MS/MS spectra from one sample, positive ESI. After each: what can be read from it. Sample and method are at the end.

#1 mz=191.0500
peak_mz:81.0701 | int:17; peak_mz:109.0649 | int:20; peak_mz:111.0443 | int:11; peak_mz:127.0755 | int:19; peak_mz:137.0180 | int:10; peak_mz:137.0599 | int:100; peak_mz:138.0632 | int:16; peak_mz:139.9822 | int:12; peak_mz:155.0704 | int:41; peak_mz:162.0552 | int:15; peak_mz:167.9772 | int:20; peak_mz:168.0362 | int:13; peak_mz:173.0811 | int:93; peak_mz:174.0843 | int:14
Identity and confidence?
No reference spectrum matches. Formula: undetermined. Low-mass fragments fit 111.0443 C6H7O2+. RT = 1.3 min

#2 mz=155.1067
peak_mz:67.0547 | int:67 | annotation:C5H7+ loss of C4H8O2; peak_mz:72.9375 | int:48; peak_mz:81.0701 | int:81 | annotation:C6H9+ loss of C3H6O2; peak_mz:95.0492 | int:74 | annotation:C6H7O+ loss of C3H8O; peak_mz:95.0856 | int:55 | annotation:C7H11+ loss of C2H4O2; peak_mz:97.0649 | int:75 | annotation:C6H9O+ loss of C3H6O; peak_mz:99.0442 | int:51 | annotation:C5H7O2+ loss of C4H8; peak_mz:109.0649 | int:73 | annotation:C7H9O+ loss of C2H6O; peak_mz:111.0442 | int:69 | annotation:C6H7O2+ loss of C3H8; peak_mz:113.9638 | int:100; peak_mz:127.0754 | int:34 | annotation:C7H11O2+ loss of C2H4; peak_mz:131.9743 | int:57; peak_mz:137.0599 | int:39; peak_mz:155.1068 | int:82 | annotation:precursor
What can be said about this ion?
Ion C9H15O2+, likely [M+H]+ of C9H14O2; structure open. RT = 1.3 min

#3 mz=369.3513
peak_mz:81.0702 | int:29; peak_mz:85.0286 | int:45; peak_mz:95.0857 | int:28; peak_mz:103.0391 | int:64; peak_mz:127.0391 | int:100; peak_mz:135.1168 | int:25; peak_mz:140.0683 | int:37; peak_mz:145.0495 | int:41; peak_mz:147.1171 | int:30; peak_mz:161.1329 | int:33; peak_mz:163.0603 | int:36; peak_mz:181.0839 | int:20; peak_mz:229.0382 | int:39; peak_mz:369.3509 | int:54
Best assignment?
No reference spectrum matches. Formula: undetermined. Low-mass fragments fit 161.1329 C12H17+, 147.1171 C11H15+, 135.1168 C10H15+, 103.0391 C4H7O3+, 95.0857 C7H11+, 85.0286 C4H5O2+, 81.0702 C6H9+. RT = 1.2 min

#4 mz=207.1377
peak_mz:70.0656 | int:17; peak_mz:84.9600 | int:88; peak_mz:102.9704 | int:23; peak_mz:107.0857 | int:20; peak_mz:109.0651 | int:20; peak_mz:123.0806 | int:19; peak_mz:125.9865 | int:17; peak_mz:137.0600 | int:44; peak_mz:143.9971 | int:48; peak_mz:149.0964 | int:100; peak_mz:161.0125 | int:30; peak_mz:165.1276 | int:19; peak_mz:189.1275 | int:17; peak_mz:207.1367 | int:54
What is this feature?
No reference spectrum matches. Formula: undetermined. Neutral losses: H2O to 189.1275, C2H2O to 165.1276. Low-mass fragments fit 149.0964 C10H13O+, 109.0651 C7H9O+, 107.0857 C8H11+, 70.0656 C4H8N+. Commonly read as 70.0656 (proline immonium), though other structures fit. RT = 1.4 min

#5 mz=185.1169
peak_mz:84.9598 | int:85; peak_mz:85.0650 | int:46 | annotation:C5H9O+; peak_mz:97.0649 | int:19 | annotation:C6H9O+ loss of C4H8O2; peak_mz:102.9703 | int:20; peak_mz:107.0856 | int:29 | annotation:C8H11+ loss of C2H6O3; peak_mz:109.0649 | int:38 | annotation:C7H9O+ loss of C3H8O2; peak_mz:111.0805 | int:25 | annotation:C7H11O+ loss of C3H6O2; peak_mz:121.0648 | int:23 | annotation:C8H9O+ loss of C2H8O2; peak_mz:125.0598 | int:100 | annotation:C7H9O2+ loss of C3H8O; peak_mz:125.0961 | int:17; peak_mz:139.0754 | int:26 | annotation:C8H11O2+ loss of C2H6O; peak_mz:143.9968 | int:22; peak_mz:149.0598 | int:18; peak_mz:167.1067 | int:28 | annotation:C10H15O2+ loss of H2O
Which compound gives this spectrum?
Ion C10H17O3+, likely [M+H]+ of C10H16O3; structure open. RT = 1.1 min

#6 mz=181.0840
peak_mz:83.0495 | int:4 | annotation:C5H7O+ loss of C3H7NaO2; peak_mz:93.0701 | int:16 | annotation:C7H9+ loss of CH5NaO3; peak_mz:95.0493 | int:9 | annotation:C6H7O+ loss of C2H7NaO2; peak_mz:99.0442 | int:8 | annotation:C5H7O2+ loss of C3H7NaO; peak_mz:107.0857 | int:8 | annotation:C8H11+ loss of H3NaO3; peak_mz:111.0805 | int:3 | annotation:C7H11O+ loss of CH3NaO2; peak_mz:111.9684 | int:4; peak_mz:121.0649 | int:12 | annotation:C8H9O+ loss of H5NaO2; peak_mz:121.1013 | int:3; peak_mz:123.0443 | int:11; peak_mz:135.0806 | int:16; peak_mz:139.0755 | int:6 | annotation:C8H11O2+ loss of H3NaO; peak_mz:163.0757 | int:11; peak_mz:181.0843 | int:100 | annotation:precursor
What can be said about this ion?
Best ion formula, uncertain: C8H14NaO3+. This spectrum alone may not be enough to confirm it. RT = 1.2 min

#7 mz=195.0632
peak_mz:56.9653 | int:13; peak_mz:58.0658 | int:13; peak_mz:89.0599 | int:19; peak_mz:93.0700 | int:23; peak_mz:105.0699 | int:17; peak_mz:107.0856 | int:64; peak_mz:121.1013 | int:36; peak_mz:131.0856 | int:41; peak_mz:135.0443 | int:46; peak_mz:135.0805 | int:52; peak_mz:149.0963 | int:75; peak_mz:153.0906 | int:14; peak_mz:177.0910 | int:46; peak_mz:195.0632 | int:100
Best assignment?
Best ion formula, uncertain: C8H12NaO4+. A better scan would help confirm this. RT = 1.4 min

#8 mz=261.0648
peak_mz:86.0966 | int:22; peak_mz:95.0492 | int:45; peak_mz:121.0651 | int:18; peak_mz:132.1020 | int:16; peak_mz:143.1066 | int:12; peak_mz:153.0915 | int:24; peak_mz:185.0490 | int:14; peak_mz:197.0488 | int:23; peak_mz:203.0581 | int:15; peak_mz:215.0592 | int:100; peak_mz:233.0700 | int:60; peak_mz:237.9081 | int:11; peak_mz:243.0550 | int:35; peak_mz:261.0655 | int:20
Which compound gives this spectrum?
Reads as metal adduct ion. RT = 1.2 min

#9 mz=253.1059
peak_mz:81.0703 | int:6 | annotation:C6H9+; peak_mz:95.0491 | int:7 | annotation:C6H7O+; peak_mz:95.0857 | int:6 | annotation:C7H11+; peak_mz:99.0441 | int:7 | annotation:C5H7O2+; peak_mz:107.0857 | int:4; peak_mz:109.0646 | int:8 | annotation:C7H9O+; peak_mz:153.0911 | int:4 | annotation:C9H13O2+; peak_mz:185.0484 | int:10; peak_mz:193.0838 | int:95 | annotation:C9H14NaO3+ loss of C2H4O2; peak_mz:203.0588 | int:11; peak_mz:229.0386 | int:38; peak_mz:235.0936 | int:5 | annotation:C11H16NaO4+ loss of H2O; peak_mz:247.0501 | int:12; peak_mz:253.1044 | int:100 | annotation:precursor
Annotation?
Best ion formula, uncertain: C11H18NaO5+. RT = 1.2 min

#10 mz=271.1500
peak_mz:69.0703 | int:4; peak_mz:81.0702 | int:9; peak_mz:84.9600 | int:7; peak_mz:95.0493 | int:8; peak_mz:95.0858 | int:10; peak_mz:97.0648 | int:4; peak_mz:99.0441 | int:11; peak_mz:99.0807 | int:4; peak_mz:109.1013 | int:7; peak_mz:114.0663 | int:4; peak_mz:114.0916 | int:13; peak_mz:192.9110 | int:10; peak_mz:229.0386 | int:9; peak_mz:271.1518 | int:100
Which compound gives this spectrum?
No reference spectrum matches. Formula: undetermined. Low-mass fragments fit 109.1013 C8H13+, 99.0807 C6H11O+, 95.0858 C7H11+, 81.0702 C6H9+, 69.0703 C5H9+. RT = 1.2 min

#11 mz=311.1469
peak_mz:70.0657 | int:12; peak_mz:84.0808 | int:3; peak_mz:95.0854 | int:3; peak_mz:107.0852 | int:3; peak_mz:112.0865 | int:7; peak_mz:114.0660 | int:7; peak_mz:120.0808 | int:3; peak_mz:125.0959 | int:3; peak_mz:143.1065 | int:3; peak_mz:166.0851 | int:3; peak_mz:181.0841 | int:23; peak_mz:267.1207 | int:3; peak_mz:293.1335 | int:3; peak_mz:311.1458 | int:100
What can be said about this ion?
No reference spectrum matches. Formula candidates: C12H19N6O4+ (score 0.42, explains 89%). Low-mass fragments fit 120.0808 C8H10N+, 114.0660 C4H8N3O+, 112.0865 C5H10N3+, 107.0852 C8H11+, 95.0854 C7H11+, 84.0808 C5H10N+, 70.0657 C4H8N+. Commonly read as 70.0657 (proline immonium), though other structures fit. RT = 1.2 min

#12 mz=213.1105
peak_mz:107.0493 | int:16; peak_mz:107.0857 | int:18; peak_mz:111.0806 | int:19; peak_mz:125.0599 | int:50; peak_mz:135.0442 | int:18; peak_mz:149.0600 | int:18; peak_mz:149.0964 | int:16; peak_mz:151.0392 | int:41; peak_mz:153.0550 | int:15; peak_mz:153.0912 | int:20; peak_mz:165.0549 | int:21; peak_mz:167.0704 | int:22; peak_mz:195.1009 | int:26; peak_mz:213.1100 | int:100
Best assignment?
Best ion formula, uncertain: C9H18NaO4+. This spectrum alone may not be enough to confirm it. RT = 1.1 min

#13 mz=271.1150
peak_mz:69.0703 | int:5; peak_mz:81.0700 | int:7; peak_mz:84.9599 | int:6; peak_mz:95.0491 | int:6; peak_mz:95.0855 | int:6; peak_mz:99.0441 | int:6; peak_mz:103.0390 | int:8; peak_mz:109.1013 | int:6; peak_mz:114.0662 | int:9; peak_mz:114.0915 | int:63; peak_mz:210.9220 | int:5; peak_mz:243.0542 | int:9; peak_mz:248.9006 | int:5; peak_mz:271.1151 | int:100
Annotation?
Best ion formula, uncertain: C11H20NaO6+. RT = 1.1 min

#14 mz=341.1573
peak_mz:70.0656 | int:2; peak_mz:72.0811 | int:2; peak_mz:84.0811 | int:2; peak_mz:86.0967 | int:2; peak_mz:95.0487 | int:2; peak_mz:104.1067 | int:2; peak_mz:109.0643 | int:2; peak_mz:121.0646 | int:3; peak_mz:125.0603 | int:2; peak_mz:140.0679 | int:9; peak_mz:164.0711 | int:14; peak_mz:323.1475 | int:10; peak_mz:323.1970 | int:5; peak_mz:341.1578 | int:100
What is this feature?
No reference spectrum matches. Formula: undetermined. Neutral losses: H2O to 323.1475. Low-mass fragments fit 125.0603 C7H9O2+, 104.1067 C5H14NO+, 86.0967 C5H12N+, 84.0811 C5H10N+, 72.0811 C4H10N+, 70.0656 C4H8N+. Commonly read as 104.1067 (choline), 70.0656 (proline immonium), though other structures fit. RT = 1.3 min

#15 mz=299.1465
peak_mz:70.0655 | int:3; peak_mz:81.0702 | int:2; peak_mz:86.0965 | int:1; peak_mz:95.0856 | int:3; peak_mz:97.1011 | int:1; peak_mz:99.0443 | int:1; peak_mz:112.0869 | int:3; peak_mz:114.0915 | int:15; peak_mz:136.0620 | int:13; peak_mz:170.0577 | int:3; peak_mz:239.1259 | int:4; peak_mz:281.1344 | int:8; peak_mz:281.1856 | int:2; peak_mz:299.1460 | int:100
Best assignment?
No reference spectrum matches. Formula candidates: C11H19N6O4+ (score 0.83, explains 92%). The first would be C11H18N6O4 as [M+H]+. Under C11H19N6O4+: peaks explained: 281.1344 C11H17N6O3+, 239.1259 C9H15N6O2+, 136.0620 C5H6N5+, 114.0915 C6H12NO+, 112.0869 C5H10N3+, 99.0443 C5H7O2+, 97.1011 C7H13+, 95.0856 C7H11+, 86.0965 C5H12N+, 81.0702 C6H9+, 70.0655 C4H8N+. Neutral losses: C2H4O2 to 239.1259. RT = 1.1 min

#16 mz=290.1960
peak_mz:95.0494 | int:11 | annotation:C6H7O+; peak_mz:109.0649 | int:13 | annotation:C7H9O+; peak_mz:123.0442 | int:58 | annotation:C7H7O2+; peak_mz:139.0392 | int:100 | annotation:C7H7O3+; peak_mz:147.0440 | int:23 | annotation:C9H7O2+; peak_mz:151.0757 | int:24 | annotation:C9H11O2+; peak_mz:165.0548 | int:20; peak_mz:167.1070 | int:13; peak_mz:209.1178 | int:16 | annotation:C12H17O3+ loss of C2H11NO2; peak_mz:219.1022 | int:11; peak_mz:230.0824 | int:15; peak_mz:237.1128 | int:20; peak_mz:255.1235 | int:17; peak_mz:259.1148 | int:17
What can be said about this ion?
Best ion formula, uncertain: C14H28NO5+. This spectrum alone may not be enough to confirm it. RT = 1.3 min

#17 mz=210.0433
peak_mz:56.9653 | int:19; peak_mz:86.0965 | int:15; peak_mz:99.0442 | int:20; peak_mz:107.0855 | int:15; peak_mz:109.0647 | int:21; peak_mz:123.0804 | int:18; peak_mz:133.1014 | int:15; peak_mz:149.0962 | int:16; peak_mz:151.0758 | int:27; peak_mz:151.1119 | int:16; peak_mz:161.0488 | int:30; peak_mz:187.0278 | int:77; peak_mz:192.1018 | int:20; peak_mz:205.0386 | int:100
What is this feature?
Reads as calcium adduct ion (CaC8H12NO3+). RT = 1.0 min

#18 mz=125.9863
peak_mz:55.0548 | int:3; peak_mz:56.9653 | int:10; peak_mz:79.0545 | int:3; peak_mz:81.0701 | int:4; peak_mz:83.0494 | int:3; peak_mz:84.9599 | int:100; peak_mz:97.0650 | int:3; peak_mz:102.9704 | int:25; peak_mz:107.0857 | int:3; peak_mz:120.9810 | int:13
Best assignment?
Reads as calcium adduct ion (CaC3H4NO2+). RT = 1.2 min

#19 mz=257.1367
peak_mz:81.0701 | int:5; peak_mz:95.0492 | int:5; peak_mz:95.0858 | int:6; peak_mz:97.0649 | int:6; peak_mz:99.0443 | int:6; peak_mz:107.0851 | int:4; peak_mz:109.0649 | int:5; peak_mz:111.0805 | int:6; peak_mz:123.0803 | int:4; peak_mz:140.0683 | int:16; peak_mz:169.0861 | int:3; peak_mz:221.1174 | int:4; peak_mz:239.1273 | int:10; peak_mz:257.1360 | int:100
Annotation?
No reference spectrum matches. Formula: undetermined. Neutral losses: H2O to 239.1273. Low-mass fragments fit 107.0851 C8H11+, 99.0443 C5H7O2+, 95.0858 C7H11+, 81.0701 C6H9+. RT = 1.3 min

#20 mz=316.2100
peak_mz:72.0810 | int:5 | annotation:C4H10N+; peak_mz:84.0812 | int:6 | annotation:C5H10N+; peak_mz:87.0442 | int:24 | annotation:C4H7O2+; peak_mz:95.0856 | int:5 | annotation:C7H11+; peak_mz:97.0649 | int:13 | annotation:C6H9O+; peak_mz:99.0443 | int:14 | annotation:C5H7O2+; peak_mz:102.0915 | int:5 | annotation:C5H12NO+; peak_mz:141.0910 | int:29 | annotation:C8H13O2+; peak_mz:155.0708 | int:5 | annotation:C8H11O3+; peak_mz:159.0656 | int:18 | annotation:C7H11O4+; peak_mz:165.0549 | int:5 | annotation:C9H9O3+; peak_mz:176.0920 | int:20 | annotation:C7H14NO4+; peak_mz:216.1233 | int:75 | annotation:C10H18NO4+; peak_mz:316.2122 | int:100 | annotation:precursor
What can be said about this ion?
Best ion formula, uncertain: C16H30NO5+. RT = 1.2 min.
Structure candidates for C16H29NO5 [M+H]+, most likely first: COC(=O)CCC(=O)OCCN1C(C)(C)CC(O)CC1(C)C (0.20); C=C(CC(=O)OC)OOCCN1C(C)(C)CC(O)CC1(C)C (0.11); not listed (0.69)

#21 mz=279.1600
peak_mz:57.0704 | int:21 | annotation:C4H9+; peak_mz:72.0811 | int:5; peak_mz:81.0701 | int:3; peak_mz:86.0967 | int:7; peak_mz:105.0702 | int:7 | annotation:C8H9+; peak_mz:123.0442 | int:7 | annotation:C7H7O2+; peak_mz:123.0808 | int:3; peak_mz:149.0236 | int:100 | annotation:C8H5O3+; peak_mz:150.0274 | int:3; peak_mz:165.0917 | int:3; peak_mz:215.0594 | int:12; peak_mz:233.0706 | int:6; peak_mz:257.0331 | int:3; peak_mz:262.1420 | int:3
Best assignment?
Ion C16H23O4+, likely [M+H]+ of C16H22O4; structure open. Class: Benzene and substituted derivatives. RT = 1.1 min.
Structure candidates for C16H22O4 [M+H]+, most likely first: Diisobutyl phthalate, CC(C)COC(=O)c1ccccc1C(=O)OCC(C)C (0.09); Dibutyl phthalate, CCCCOC(=O)c1ccccc1C(=O)OCCCC (0.07); Octyl hydrogen phthalate, CCCCCCCCOC(=O)c1ccccc1C(=O)O (0.05); not listed (0.79)

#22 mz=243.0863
peak_mz:95.0493 | int:48 | annotation:C6H7O+; peak_mz:99.0442 | int:17 | annotation:C5H7O2+; peak_mz:109.0650 | int:25 | annotation:C7H9O+; peak_mz:123.0442 | int:16 | annotation:C7H7O2+; peak_mz:140.0469 | int:56 | annotation:C7H8O3+•; peak_mz:149.0964 | int:22; peak_mz:153.0913 | int:18 | annotation:C9H13O2+ loss of C2H2O4; peak_mz:155.0705 | int:100 | annotation:C8H11O3+ loss of C3H4O3; peak_mz:165.0549 | int:19 | annotation:C9H9O3+ loss of C2H6O3; peak_mz:181.0497 | int:61 | annotation:C9H9O4+ loss of C2H6O2; peak_mz:193.0499 | int:26 | annotation:C10H9O4+ loss of CH6O2; peak_mz:207.0655 | int:28 | annotation:C11H11O4+ loss of 2 H2O; peak_mz:207.1381 | int:16; peak_mz:225.0762 | int:18 | annotation:C11H13O5+ loss of H2O
Identity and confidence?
[M+H]+ of C11H14O6; best candidate, uncertain: 2,3-dihydroxy-1-(4-hydroxy-3,5-dimethoxyphenyl)propan-1-one, COc1cc(C(=O)C(O)CO)cc(OC)c1O. RT = 1.4 min.
Structure candidates for C11H14O6 [M+H]+, most likely first: 2,3-dihydroxy-1-(4-hydroxy-3,5-dimethoxyphenyl)propan-1-one, COc1cc(C(=O)C(O)CO)cc(OC)c1O (0.60); methyl 2-hydroxy-2-(4-hydroxy-3,5-dimethoxyphenyl)acetate, COC(=O)C(O)c1cc(OC)c(O)c(OC)c1 (0.03); not listed (0.37)

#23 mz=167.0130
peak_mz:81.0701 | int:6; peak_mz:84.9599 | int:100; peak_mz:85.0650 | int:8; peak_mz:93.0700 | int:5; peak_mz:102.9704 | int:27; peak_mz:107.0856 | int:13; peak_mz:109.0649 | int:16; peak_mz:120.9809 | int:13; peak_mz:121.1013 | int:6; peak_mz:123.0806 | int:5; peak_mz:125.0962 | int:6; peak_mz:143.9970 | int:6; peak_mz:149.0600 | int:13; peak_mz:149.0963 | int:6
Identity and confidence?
Reads as calcium adduct ion (CaC5H7N2O2+). RT = 1.2 min

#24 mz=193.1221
peak_mz:93.0699 | int:18 | annotation:C7H9+; peak_mz:95.0494 | int:23 | annotation:C6H7O+ loss of C6H10O; peak_mz:105.0701 | int:32 | annotation:C8H9+ loss of C4H8O2; peak_mz:119.0858 | int:14 | annotation:C9H11+ loss of C3H6O2; peak_mz:133.0652 | int:23 | annotation:C9H9O+ loss of C3H8O; peak_mz:133.1013 | int:100; peak_mz:135.0444 | int:19 | annotation:C8H7O2+ loss of C4H10; peak_mz:135.0804 | int:21; peak_mz:147.1166 | int:14 | annotation:C11H15+ loss of CH2O2; peak_mz:149.0553 | int:19; peak_mz:167.0663 | int:26; peak_mz:174.1277 | int:14; peak_mz:175.1119 | int:21 | annotation:C12H15O+ loss of H2O; peak_mz:193.1200 | int:20
Which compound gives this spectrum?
Ion C12H17O2+, likely [M+H]+ of C12H16O2; structure open. RT = 1.1 min

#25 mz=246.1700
peak_mz:72.0811 | int:36 | annotation:C4H10N+; peak_mz:95.0494 | int:27 | annotation:C6H7O+; peak_mz:99.0441 | int:50 | annotation:C5H7O2+; peak_mz:121.0647 | int:40 | annotation:C8H9O+; peak_mz:125.0599 | int:27 | annotation:C7H9O2+; peak_mz:151.0757 | int:32 | annotation:C9H11O2+ loss of C3H13NO2; peak_mz:187.0966 | int:100 | annotation:C9H15O4+ loss of C3H9N; peak_mz:193.0862 | int:24; peak_mz:199.0645 | int:65; peak_mz:200.0679 | int:25; peak_mz:205.0385 | int:26; peak_mz:217.0752 | int:77; peak_mz:218.0790 | int:33; peak_mz:246.1706 | int:44 | annotation:precursor
What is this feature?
Ion C12H24NO4+, likely [M]+ of C12H24NO4; structure open. RT = 1.0 min.
Structure candidates for C12H24NO4 [M]+, most likely first: 2-(6-carboxyhexanoyloxy)ethyl-trimethylazanium, C[N+](C)(C)CCOC(=O)CCCCCC(=O)O (in silico) (0.12); not listed (0.88)

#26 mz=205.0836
peak_mz:81.0698 | int:7 | annotation:C6H9+; peak_mz:95.0854 | int:7 | annotation:C7H11+; peak_mz:109.0645 | int:7 | annotation:C7H9O+ loss of C3H5NaO2; peak_mz:123.0806 | int:11; peak_mz:128.9503 | int:7; peak_mz:141.0904 | int:7 | annotation:C8H13O2+ loss of C2HNaO; peak_mz:147.0418 | int:100 | annotation:C7H8NaO2+ loss of C3H6O; peak_mz:149.0229 | int:9; peak_mz:151.0754 | int:19 | annotation:C9H11O2+ loss of CH3NaO; peak_mz:163.9395 | int:8; peak_mz:169.0863 | int:27 | annotation:C9H13O3+ loss of CHNa; peak_mz:187.0959 | int:7; peak_mz:188.0700 | int:7; peak_mz:205.0829 | int:100 | annotation:precursor
What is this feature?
Best ion formula, uncertain: C10H14NaO3+. RT = 1.3 min

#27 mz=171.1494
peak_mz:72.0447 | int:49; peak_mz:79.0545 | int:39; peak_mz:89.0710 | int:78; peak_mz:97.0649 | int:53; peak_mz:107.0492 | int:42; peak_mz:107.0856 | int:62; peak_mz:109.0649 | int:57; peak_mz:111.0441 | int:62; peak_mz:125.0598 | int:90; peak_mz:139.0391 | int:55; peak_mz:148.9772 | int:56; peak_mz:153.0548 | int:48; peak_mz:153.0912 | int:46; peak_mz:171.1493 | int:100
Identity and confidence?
Best ion formula, uncertain: C9H19N2O+. A better scan would help confirm this. RT = 1.0 min

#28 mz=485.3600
peak_mz:102.0915 | int:100 | annotation:C5H12NO+; peak_mz:128.1072 | int:5 | annotation:C7H14NO+; peak_mz:140.0687 | int:10; peak_mz:184.1699 | int:48 | annotation:C11H22NO+; peak_mz:202.1083 | int:10 | annotation:C9H16NO4+; peak_mz:223.1431 | int:7 | annotation:C12H19N2O2+; peak_mz:225.1089 | int:36 | annotation:C7H17N2O6+; peak_mz:230.0554 | int:6; peak_mz:271.7834 | int:5; peak_mz:283.1241 | int:6; peak_mz:283.1518 | int:51; peak_mz:302.1962 | int:15 | annotation:C15H28NO5+; peak_mz:346.0756 | int:5; peak_mz:485.3590 | int:89 | annotation:precursor
Best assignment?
[M+H]+ of C26H48N2O6; a weak lead is CC1(C)CC(OC(=O)CCC(=O)OC2CC(C)(C)N(CCO)C(C)(C)C2)CC(C)(C)N1CCO or something close to it. RT = 1.3 min.
Structure candidates for C26H48N2O6 [M+H]+, most likely first: CC1(C)CC(OC(=O)CCC(=O)OC2CC(C)(C)N(CCO)C(C)(C)C2)CC(C)(C)N1CCO (0.39); CCON1C(C)(C)CC(OC(=O)CCC(=O)OC2CC(C)(C)N(OCC)C(C)(C)C2)CC1(C)C (0.06); not listed (0.55)

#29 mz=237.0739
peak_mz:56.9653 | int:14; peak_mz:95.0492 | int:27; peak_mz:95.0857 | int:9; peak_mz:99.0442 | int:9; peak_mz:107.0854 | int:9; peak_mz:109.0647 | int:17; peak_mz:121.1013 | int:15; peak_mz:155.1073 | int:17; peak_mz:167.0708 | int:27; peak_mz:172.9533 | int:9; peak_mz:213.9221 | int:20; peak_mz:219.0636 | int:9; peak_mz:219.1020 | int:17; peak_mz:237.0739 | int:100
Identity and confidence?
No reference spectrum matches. Formula: undetermined. Neutral losses: H2O to 219.0636. Low-mass fragments fit 107.0854 C8H11+, 95.0857 C7H11+. RT = 1.3 min

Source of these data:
Organism or sample type: Homo sapiens
MS platform: Q Exactive
Study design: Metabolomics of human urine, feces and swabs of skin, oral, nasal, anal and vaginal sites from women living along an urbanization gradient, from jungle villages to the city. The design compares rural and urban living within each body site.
Extract: ethanol-water (9:1)
Material: vagina
Clinical group: healthy
Method: C18 positive ESI, Q Exactive
Project: Amerindians UrbanizationGradient
Repository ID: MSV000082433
